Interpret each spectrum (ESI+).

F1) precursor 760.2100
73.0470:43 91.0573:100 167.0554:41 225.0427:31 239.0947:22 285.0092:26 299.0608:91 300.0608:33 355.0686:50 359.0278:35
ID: Likely siloxane background ion. Estimated probability 0.95. RT = 10.3 min

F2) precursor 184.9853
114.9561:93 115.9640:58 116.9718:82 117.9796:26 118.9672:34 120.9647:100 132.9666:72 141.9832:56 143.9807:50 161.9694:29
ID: Likely inorganic or metal-containing ion. Estimated probability 0.80. RT = 10.5 min

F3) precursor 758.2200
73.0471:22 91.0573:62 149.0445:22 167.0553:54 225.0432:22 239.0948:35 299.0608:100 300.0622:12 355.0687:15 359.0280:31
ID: Likely siloxane background ion. Estimated probability 0.95. RT = 10.4 min

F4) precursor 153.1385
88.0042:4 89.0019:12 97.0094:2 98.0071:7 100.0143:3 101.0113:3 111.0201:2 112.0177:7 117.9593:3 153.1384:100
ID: Composition C9H17N2+; not identified further. This ion alone may not settle the call. RT = 10.4 min

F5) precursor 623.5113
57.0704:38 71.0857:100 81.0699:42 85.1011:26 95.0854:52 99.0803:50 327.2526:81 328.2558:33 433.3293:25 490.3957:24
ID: By mass alone: 99.0803 C6H11O+, 95.0854 C7H11+, 85.1011 C6H13+, 81.0699 C6H9+, 71.0857 C5H11+, 57.0704 C4H9+. Formula: undetermined. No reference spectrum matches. RT = 10.3 min

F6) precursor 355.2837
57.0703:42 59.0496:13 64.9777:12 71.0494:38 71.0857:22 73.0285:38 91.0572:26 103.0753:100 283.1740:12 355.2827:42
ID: Ion formula probably C21H39O4+. RT = 10.4 min.
Annotated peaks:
57.0703 = C4H9+
59.0496 = C3H7O+
71.0494 = C4H7O+
71.0857 = C5H11+
73.0285 = C3H5O2+
103.0753 = C5H11O2+
355.2827 = C21H39O4+ (precursor)

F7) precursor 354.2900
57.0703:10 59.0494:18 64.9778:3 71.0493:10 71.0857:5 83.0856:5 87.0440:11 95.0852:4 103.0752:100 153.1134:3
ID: By mass alone: 87.0440 C4H7O2+, 71.0493 C4H7O+, 59.0494 C3H7O+, 57.0703 C4H9+. Formula: undetermined. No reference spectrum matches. RT = 10.4 min

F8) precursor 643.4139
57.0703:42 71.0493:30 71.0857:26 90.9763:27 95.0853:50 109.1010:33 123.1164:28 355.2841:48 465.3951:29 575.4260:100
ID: By mass alone: 123.1164 C9H15+, 109.1010 C8H13+, 95.0853 C7H11+, 71.0857 C5H11+, 71.0493 C4H7O+, 57.0703 C4H9+. Formula: undetermined. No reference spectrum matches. RT = 10.3 min

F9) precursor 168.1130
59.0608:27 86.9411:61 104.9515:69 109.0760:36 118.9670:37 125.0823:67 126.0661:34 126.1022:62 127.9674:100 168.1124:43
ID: Composition C8H14N3O+; not identified further. This ion alone may not settle the call. RT = 10.5 min

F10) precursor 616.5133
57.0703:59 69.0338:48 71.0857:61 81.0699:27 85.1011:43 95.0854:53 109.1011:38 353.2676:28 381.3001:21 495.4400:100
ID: Ion formula probably C35H70NO7+. RT = 10.4 min.
Annotated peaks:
57.0703 = C4H9+
69.0338 = C4H5O+
71.0857 = C5H11+
81.0699 = C6H9+
85.1011 = C6H13+
95.0854 = C7H11+
109.1011 = C8H13+
495.4400 = C31H59O4+

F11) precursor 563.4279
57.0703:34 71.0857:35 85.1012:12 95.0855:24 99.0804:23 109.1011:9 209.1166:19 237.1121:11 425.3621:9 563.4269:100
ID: Ion formula probably C32H60NaO6+. RT = 10.3 min.
Annotated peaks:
57.0703 = C4H9+
71.0857 = C5H11+
85.1012 = C6H13+
95.0855 = C7H11+
99.0804 = C6H11O+
109.1011 = C8H13+
209.1166 = C12H17O3+
237.1121 = C13H17O4+
425.3621 = C26H49O4+
563.4269 = C32H60NaO6+ (precursor)

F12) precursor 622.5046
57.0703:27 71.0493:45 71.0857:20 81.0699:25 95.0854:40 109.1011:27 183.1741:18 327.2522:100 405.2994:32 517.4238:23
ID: Ion formula probably C37H68NO6+. RT = 10.4 min.
Annotated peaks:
57.0703 = C4H9+
71.0493 = C4H7O+
71.0857 = C5H11+
81.0699 = C6H9+
95.0854 = C7H11+
109.1011 = C8H13+
183.1741 = C12H23O+
327.2522 = C19H35O4+
405.2994 = C25H41O4+
517.4238 = C33H57O4+

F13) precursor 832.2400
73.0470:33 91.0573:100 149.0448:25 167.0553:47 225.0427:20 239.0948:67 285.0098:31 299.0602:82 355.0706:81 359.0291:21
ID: Likely siloxane background ion. Estimated probability 0.95. RT = 10.3 min

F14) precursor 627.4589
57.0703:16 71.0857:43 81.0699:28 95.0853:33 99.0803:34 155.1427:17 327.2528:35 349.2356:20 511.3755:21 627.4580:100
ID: Ion formula probably C37H64NaO6+. RT = 10.3 min.
Annotated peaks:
57.0703 = C4H9+
71.0857 = C5H11+
81.0699 = C6H9+
95.0853 = C7H11+
99.0803 = C6H11O+
155.1427 = C10H19O+
327.2528 = C19H35O4+
511.3755 = C31H52NaO4+
627.4580 = C37H64NaO6+ (precursor)

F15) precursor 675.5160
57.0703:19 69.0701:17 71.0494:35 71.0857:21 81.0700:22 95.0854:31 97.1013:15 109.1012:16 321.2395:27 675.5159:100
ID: Ion formula probably C39H72NaO7+. RT = 10.4 min.
Annotated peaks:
57.0703 = C4H9+
69.0701 = C5H9+
71.0494 = C4H7O+
71.0857 = C5H11+
81.0700 = C6H9+
95.0854 = C7H11+
97.1013 = C7H13+
109.1012 = C8H13+
321.2395 = C18H34NaO3+
675.5159 = C39H72NaO7+ (precursor)

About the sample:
Source given for the study: food fermentation metagenome
Instrument: Q Exactive
Preparation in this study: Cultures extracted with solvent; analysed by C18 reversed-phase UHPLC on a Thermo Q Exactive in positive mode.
Method: C18 RP-UHPLC positive, Q Exactive
Title: cheese cultures - Jan 2018
Keywords: cheese, bacteria, fungi, untargeted
